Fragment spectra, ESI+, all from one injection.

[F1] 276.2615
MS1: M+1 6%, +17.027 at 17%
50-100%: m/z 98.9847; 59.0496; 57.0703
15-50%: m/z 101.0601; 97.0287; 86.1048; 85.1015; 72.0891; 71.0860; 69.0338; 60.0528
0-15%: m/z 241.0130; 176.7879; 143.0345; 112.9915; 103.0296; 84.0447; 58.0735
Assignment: Ion C16H35O3+, likely [M+H]+ of C16H34O3; structure open. The selected precursor is its M+1 isotope peak. Estimated probability 0.91. tR 6.4 min. Collision energy 35.

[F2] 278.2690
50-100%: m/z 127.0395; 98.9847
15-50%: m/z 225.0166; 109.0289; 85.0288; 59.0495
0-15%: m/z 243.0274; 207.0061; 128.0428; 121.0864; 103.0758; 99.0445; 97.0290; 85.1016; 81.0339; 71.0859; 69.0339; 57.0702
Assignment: Ion formula probably C15H36NO3+. The spectrum may be mixed. tR 6.4 min. Collision energy 35.

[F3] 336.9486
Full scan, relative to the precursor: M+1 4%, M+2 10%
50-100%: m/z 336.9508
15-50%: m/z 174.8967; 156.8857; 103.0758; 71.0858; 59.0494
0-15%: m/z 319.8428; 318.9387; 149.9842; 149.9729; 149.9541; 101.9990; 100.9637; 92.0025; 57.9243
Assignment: Likely inorganic or metal-containing ion. Estimated probability 0.65. tR 6.4 min. Collision energy 35.

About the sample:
Sample origin: Vibrio cholerae
Acquired on: Thermo Fusion Orbitrap
Material: bacterial cells
Method: hilic pos
Strain: N16961 background
This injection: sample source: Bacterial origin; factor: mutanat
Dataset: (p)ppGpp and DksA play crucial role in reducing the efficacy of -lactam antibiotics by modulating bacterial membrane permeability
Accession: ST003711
